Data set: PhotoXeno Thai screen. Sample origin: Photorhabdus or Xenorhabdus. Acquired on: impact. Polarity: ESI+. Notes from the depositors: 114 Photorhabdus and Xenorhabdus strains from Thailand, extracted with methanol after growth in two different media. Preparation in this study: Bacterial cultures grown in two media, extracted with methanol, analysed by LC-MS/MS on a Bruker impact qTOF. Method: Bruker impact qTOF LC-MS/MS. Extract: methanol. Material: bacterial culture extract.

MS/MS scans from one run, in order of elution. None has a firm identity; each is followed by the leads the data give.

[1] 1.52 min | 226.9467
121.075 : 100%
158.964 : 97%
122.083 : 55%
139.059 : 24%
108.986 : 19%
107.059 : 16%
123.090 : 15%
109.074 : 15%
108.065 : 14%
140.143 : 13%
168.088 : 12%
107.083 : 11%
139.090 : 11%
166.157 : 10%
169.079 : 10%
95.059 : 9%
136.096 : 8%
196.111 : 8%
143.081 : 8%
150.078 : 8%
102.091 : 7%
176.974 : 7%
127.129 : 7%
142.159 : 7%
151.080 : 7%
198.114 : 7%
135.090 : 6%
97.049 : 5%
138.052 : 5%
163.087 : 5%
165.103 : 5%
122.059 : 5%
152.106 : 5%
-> Formula: undetermined. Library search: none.

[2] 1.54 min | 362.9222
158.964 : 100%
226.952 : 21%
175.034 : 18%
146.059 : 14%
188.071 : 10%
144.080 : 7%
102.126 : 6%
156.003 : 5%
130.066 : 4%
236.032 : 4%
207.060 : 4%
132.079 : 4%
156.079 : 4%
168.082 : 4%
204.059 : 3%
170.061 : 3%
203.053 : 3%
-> Fragments with one fitting formula: 144.080 C10H10N+, 102.126 C6H16N+. Formula: undetermined. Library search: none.

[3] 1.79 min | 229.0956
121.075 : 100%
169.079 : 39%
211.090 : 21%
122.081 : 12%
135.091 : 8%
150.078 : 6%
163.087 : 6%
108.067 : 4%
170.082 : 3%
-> Tentative composition C13H13N2O2+. Estimated probability 0.63.
Peak assignments: 121.075 = C7H9N2+; 163.087 = C9H11N2O+ (C4H2O lost)

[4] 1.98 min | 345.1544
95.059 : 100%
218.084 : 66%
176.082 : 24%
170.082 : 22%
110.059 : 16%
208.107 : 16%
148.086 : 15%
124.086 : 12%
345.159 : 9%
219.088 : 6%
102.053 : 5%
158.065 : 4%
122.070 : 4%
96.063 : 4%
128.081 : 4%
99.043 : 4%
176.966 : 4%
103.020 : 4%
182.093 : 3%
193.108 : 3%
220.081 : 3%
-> Ranked ion formulas (unconfirmed): C17H21N4O4+ (score 0.29, explains 88%). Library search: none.

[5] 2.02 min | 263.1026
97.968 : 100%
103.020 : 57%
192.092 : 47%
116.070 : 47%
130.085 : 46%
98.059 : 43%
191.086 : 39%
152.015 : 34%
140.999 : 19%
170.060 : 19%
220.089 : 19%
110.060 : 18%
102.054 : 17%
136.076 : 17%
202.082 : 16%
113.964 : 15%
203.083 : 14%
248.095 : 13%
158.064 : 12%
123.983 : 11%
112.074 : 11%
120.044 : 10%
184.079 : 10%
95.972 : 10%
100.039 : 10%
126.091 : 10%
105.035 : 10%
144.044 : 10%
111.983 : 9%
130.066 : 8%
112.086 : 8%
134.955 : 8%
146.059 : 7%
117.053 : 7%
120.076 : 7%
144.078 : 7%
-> Neutral losses: C2H4O2 to 203.083. Fragments with one fitting formula: 117.053 C5H9O3+, 116.070 C5H10NO2+, 102.054 C4H8NO2+, 100.039 C4H6NO2+. Ranked ion formulas (unconfirmed): C10H19N2O4S+ (score 0.11, explains 92%). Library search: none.

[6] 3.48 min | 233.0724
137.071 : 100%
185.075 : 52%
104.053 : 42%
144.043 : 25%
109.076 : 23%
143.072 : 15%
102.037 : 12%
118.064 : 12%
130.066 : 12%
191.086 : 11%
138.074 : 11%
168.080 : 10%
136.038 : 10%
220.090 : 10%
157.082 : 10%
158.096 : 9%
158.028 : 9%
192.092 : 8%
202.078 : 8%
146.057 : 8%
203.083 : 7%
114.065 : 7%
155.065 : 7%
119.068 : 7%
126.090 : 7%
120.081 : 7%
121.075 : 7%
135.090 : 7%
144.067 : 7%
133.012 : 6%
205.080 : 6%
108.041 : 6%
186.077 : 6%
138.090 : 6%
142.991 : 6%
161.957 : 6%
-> Ranked ion formulas (unconfirmed): C12H13N2OS+ (score 0.75, explains 70%). Top candidate: [M+H]+ of C12H12N2OS. Under C12H13N2OS+: fragments: 205.080 C11H13N2S+, 168.080 C12H10N+, 158.096 C11H12N+, 146.057 C9H8NO+, 144.043 C9H6NO+, 137.071 C7H9N2O+, 135.090 C8H11N2+, 133.012 C8H5S+, 130.066 C9H8N+, 121.075 C7H9N2+, 120.081 C8H10N+, 118.064 C8H8N+, 109.076 C6H9N2+, 102.037 C4H8NS+. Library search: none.

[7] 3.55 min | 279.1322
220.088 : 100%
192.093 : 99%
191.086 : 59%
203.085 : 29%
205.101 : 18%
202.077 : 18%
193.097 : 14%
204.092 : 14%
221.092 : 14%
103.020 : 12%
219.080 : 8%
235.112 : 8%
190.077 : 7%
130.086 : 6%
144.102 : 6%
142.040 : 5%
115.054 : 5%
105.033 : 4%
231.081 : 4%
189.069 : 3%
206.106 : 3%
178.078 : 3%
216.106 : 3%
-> Ranked ion formulas (unconfirmed): C11H23N2O4S+ (score 0.22, explains 100%). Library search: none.

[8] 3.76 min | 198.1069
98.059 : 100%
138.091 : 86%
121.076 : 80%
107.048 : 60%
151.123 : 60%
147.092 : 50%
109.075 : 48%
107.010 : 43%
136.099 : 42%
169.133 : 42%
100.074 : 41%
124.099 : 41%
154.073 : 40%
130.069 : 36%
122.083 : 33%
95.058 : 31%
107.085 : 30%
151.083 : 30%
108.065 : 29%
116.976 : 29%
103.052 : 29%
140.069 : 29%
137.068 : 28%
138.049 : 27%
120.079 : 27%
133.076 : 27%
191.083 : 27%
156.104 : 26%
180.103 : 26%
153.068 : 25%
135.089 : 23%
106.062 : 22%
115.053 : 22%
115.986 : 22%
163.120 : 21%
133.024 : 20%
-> Fragments with one fitting formula: 151.123 C9H15N2+, 108.065 C3H10NO3+. Formula: undetermined. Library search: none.

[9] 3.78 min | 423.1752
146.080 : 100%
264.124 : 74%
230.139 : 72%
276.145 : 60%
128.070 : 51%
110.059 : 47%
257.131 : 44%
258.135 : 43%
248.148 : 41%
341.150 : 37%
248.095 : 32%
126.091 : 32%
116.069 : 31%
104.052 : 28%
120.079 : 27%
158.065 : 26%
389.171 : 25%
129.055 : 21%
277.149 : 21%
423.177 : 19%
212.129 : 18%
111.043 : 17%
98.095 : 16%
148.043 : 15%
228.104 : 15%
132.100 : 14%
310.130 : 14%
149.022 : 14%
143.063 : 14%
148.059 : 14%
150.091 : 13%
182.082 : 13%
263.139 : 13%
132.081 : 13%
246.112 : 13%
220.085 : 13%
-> Fragments with one fitting formula: 116.069 C5H10NO2+, 98.095 C6H12N+. Formula: undetermined. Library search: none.

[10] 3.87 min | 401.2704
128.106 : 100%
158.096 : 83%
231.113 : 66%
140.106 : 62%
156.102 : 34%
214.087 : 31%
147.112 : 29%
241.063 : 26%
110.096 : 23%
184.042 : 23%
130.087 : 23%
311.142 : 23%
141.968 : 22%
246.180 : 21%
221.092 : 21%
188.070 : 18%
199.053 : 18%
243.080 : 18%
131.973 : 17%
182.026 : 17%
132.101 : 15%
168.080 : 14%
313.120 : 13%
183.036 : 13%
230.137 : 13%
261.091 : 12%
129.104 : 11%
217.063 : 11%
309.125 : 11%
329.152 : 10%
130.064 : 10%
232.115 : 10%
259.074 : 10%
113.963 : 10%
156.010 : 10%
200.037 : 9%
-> C19H37N4O5+; most likely C19H36N4O5 as [M+H]+. No structure assigned. Likely class: Polypeptides. A better scan would help confirm this. Estimated probability 0.86.
Peak assignments: 110.096 = C7H12N+; 128.106 = C7H14NO+; 130.064 = C9H8N+; 130.087 = C6H12NO2+; 132.101 = C6H14NO2+; 140.106 = C8H14NO+; 147.112 = C6H15N2O2+; 156.102 = C8H14NO2+; 158.096 = C11H12N+; 168.080 = C12H10N+; 188.070 = C11H10NO2+; 214.087 = C13H12NO2+; 217.063 = C16H9O+; 230.137 = C11H20NO4+; 246.180 = C11H24N3O3+

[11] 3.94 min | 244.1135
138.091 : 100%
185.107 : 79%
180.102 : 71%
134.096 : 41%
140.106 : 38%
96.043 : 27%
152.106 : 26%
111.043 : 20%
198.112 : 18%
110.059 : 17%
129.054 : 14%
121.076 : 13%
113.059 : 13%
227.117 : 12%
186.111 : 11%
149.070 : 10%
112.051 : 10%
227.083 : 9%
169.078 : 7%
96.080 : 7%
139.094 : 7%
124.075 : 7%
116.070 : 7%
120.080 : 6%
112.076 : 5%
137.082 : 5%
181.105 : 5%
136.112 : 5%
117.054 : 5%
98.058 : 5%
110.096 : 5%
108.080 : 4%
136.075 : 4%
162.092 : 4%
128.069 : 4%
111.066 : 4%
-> Tentative composition C11H18NO5+. The call may need more than this one scan. Estimated probability 0.69.
Peak assignments: 96.043 = C5H6NO+; 96.080 = C6H10N+; 98.058 = C5H8NO+; 108.080 = C7H10N+; 110.059 = C6H8NO+; 110.096 = C7H12N+; 111.043 = C6H7O2+; 112.076 = C6H10NO+; 113.059 = C6H9O2+; 116.070 = C5H10NO2+; 117.054 = C5H9O3+; 120.080 = C8H10N+; 124.075 = C7H10NO+; 128.069 = C6H10NO2+; 129.054 = C6H9O3+; 134.096 = C9H12N+; 136.075 = C8H10NO+; 136.112 = C9H14N+; 138.091 = C8H12NO+; 140.106 = C8H14NO+; 152.106 = C9H14NO+ (C2H4O4 lost); 162.092 = C10H12NO+ (CH6O4 lost); 180.102 = C10H14NO2+ (CH2O2 + H2O lost); 198.112 = C10H16NO3+ (CH2O2 lost)

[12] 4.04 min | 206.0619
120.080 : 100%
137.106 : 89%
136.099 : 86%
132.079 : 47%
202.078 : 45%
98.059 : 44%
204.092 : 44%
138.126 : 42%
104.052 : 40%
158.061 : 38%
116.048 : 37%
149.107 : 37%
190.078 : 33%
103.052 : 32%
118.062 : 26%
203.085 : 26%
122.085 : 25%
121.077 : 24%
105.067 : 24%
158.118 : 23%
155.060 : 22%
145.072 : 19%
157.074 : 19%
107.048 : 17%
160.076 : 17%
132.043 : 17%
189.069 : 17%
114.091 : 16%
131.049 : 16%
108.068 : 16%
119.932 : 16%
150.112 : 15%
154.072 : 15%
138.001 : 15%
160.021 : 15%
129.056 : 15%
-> Neutral losses: C2H6O to 160.021, C5H8 to 138.001. Formula: undetermined. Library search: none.

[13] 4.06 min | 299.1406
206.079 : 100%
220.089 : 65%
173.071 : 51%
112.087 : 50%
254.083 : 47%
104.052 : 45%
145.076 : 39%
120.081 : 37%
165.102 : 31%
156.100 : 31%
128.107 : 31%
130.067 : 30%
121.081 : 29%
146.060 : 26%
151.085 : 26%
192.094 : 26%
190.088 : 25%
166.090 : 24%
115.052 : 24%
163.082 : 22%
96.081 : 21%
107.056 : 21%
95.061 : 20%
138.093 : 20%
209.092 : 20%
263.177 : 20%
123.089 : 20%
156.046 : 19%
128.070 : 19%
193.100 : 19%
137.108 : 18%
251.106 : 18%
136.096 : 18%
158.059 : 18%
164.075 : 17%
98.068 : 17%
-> Neutral losses: C2H7N to 254.083. Fragments with one fitting formula: 137.108 C8H13N2+, 95.061 C5H7N2+. Ranked ion formulas (unconfirmed): C14H23N2O3S+ (score 0.24, explains 86%). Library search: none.

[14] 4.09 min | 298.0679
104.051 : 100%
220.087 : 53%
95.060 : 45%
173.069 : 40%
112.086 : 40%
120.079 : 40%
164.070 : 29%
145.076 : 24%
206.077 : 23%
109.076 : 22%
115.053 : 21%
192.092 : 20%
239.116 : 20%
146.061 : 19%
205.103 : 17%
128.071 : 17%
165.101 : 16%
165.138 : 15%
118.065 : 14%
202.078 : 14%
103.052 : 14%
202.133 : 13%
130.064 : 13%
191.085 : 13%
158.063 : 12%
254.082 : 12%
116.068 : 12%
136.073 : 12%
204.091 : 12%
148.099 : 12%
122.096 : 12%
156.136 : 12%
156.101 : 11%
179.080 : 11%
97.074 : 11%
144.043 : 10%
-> Fragments with one fitting formula: 116.068 C5H10NO2+. Formula: undetermined. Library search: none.

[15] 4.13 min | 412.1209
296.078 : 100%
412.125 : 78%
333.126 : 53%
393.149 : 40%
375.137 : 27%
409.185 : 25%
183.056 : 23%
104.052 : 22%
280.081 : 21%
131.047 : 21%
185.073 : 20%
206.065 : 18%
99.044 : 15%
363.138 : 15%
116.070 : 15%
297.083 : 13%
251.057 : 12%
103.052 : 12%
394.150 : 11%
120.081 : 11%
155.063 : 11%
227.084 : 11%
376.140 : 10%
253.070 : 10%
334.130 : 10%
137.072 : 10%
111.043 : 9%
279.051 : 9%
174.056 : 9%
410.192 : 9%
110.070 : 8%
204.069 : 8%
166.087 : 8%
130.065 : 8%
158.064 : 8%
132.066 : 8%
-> Neutral losses: C5H8O4 to 280.081. Fragments with one fitting formula: 116.070 C5H10NO2+. Formula: undetermined. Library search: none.

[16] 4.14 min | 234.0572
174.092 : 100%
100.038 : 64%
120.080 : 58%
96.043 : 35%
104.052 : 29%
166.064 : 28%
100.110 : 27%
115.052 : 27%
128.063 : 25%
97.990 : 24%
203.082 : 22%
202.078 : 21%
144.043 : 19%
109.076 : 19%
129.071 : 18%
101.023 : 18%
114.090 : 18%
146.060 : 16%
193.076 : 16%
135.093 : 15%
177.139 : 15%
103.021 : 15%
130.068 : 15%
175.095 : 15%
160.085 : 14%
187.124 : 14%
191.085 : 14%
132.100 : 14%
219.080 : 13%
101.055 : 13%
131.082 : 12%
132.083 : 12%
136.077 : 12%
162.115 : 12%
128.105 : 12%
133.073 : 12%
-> Ranked ion formulas (unconfirmed): C12H12NO2S+ (score 0.72, explains 62%). Top candidate: [M+H]+ of C12H11NO2S. Under C12H12NO2S+: main product ions: 174.092 C11H12NO+, 166.064 C12H8N+, 146.060 C9H8NO+, 144.043 C9H6NO+, 120.080 C8H10N+, 115.052 C9H7+, 103.021 C4H7OS+, 100.038 C4H6NO2+, 96.043 C5H6NO+. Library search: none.
